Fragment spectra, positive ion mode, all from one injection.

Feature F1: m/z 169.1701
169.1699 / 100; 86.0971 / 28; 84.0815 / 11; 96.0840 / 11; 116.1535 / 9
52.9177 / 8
Main product ions: 86.0971 C5H12N+, 84.0815 C5H10N+. Ion C10H21N2+, likely [M+H]+ of C10H20N2; structure open. Confidence 0.75. The spectrum may be mixed. Elutes at 2.9 min.
Candidates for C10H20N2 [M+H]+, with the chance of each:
  1,1'-Bipiperidine, C1CCN(N2CCCCC2)CC1: 0.14
  N-tert-butyl-1-(2-methylpyrrolidin-1-yl)methanimine, CC1CCCN1C=NC(C)(C)C: 0.05
  4-Piperidinopiperidine, C1CCN(C2CCNCC2)CC1: 0.04
  something else: 0.77

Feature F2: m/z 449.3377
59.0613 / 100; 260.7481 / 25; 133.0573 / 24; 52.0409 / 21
Best ion formula, uncertain: C26H45N2O4+. A better scan would help confirm this. Confidence 0.84. Elutes at 2.8 min.

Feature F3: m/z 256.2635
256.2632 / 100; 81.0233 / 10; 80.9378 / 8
Composition C16H34NO+; not identified further. A better scan would help confirm this. Elutes at 2.8 min.

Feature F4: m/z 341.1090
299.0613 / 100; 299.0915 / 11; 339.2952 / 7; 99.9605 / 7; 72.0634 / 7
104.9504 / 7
Reads as siloxane background ion. A better scan would help confirm this. Confidence 0.93. Elutes at 2.9 min.

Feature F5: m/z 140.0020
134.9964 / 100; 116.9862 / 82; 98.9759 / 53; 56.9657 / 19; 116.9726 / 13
Reads as inorganic or metal-containing ion. Confidence 0.80. Elutes at 2.9 min.

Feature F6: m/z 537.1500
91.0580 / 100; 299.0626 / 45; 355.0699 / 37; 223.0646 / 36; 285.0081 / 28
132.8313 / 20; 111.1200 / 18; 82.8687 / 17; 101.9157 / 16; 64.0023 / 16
Reads as siloxane background ion. Confidence 0.95. Elutes at 2.8 min.

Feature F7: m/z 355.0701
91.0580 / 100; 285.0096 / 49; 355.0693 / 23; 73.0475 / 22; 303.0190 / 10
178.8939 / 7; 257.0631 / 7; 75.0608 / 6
Reads as siloxane background ion. Confidence 0.95. Elutes at 2.8 min.

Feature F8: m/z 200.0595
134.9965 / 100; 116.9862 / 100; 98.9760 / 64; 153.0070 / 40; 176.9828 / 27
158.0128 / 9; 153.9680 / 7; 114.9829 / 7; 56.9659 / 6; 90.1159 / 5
Likely calcium adduct ion: CaC8H13N2Na+. Confidence 0.68. Elutes at 2.8 min.

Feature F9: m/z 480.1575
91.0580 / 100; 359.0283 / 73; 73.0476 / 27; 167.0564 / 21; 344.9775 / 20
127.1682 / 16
Reads as siloxane background ion. Confidence 0.95. Elutes at 2.9 min.

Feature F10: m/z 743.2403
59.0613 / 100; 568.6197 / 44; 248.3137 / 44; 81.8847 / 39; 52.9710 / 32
Best ion formula, uncertain: C33H43O19+. A better scan would help confirm this. Some main peaks are unassigned, so the spectrum may be mixed. Elutes at 2.8 min.

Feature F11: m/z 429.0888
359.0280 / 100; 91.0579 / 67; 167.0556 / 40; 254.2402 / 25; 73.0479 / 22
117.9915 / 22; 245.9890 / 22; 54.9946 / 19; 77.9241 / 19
Reads as siloxane background ion. A better scan would help confirm this. Confidence 0.93. Elutes at 2.8 min.

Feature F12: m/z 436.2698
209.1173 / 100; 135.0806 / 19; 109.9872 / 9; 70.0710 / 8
Peaks explained: 209.1173 C12H17O3+, 135.0806 C9H11O+, 109.9872 C4NO3+. Best ion formula, uncertain: C24H38NO6+. Confidence 0.71. Elutes at 2.9 min.

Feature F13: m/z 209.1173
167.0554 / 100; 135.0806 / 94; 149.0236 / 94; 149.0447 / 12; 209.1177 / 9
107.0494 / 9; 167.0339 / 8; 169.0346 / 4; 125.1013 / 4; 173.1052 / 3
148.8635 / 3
Composition C12H17O3+; not identified further. Possibly formed in the source. Some main peaks are unassigned, so the spectrum may be mixed. The spectrum may be mixed. Elutes at 2.8 min.

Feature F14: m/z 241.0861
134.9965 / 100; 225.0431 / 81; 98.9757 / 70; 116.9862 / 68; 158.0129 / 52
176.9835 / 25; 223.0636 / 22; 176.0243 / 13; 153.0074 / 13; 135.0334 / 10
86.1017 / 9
Likely calcium adduct ion: CaC9H17N2O3+. Confidence 0.76. The spectrum may be mixed. Elutes at 2.9 min.

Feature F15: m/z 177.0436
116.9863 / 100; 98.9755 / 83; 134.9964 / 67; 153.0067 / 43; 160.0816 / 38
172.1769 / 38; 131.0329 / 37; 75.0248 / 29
Likely calcium adduct ion: CaC5H13O4+. Confidence 0.79. Elutes at 2.9 min.

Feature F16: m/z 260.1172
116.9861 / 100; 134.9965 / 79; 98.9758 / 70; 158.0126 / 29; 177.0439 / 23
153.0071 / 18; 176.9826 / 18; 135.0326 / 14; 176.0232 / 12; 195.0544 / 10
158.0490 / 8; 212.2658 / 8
Likely calcium adduct ion: CaC10H22NO4+. Confidence 0.93. Elutes at 2.9 min.

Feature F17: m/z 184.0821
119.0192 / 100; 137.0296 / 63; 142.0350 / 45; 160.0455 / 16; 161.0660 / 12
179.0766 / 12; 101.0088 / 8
Likely magnesium adduct ion: MgC7H14NO3+. Confidence 0.67. Elutes at 2.9 min.

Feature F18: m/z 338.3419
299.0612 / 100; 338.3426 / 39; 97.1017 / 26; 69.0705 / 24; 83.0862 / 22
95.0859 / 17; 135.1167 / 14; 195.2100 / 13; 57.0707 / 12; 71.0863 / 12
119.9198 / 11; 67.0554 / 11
Fragments: 135.1167 C10H15+, 97.1017 C7H13+, 95.0859 C7H11+, 83.0862 C6H11+, 69.0705 C5H9+, 57.0707 C4H9+. Composition C22H44NO+; not identified further. Class: Fatty Acyls. Confidence 0.98. Elutes at 2.9 min.

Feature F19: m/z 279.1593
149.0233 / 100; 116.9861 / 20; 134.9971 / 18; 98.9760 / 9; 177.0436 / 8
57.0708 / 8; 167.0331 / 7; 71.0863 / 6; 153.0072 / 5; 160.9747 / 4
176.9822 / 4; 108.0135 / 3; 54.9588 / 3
Main product ions: 149.0233 C8H5O3+, 57.0708 C4H9+. [M+H]+ of C16H22O4; best candidate, uncertain: MEHP, CCCCC(CC)COC(=O)c1ccccc1C(=O)O. Class: Benzene and substituted derivatives. Confidence 0.55. Elutes at 2.8 min.
Candidates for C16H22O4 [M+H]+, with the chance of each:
  MEHP, CCCCC(CC)COC(=O)c1ccccc1C(=O)O: 0.55
  Dibutyl phthalate, CCCCOC(=O)c1ccccc1C(=O)OCCCC: 0.08
  Octyl hydrogen phthalate, CCCCCCCCOC(=O)c1ccccc1C(=O)O: 0.06
  Diisobutyl phthalate, CC(C)COC(=O)c1ccccc1C(=O)OCC(C)C: 0.04
  something else: 0.27

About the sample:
Organism or sample type: Homo sapiens
MS platform: Thermo Scientific Q Exactive Orbitrap
Sample: treatment: intracerebroventricular transplantation of allogeneic neural stem cells; material: cerebrospinal fluid; time: run-in end (before transplantation); method: lipidomics positive mode; clinical group: secondary progressive multiple sclerosis; time group: REND
Project: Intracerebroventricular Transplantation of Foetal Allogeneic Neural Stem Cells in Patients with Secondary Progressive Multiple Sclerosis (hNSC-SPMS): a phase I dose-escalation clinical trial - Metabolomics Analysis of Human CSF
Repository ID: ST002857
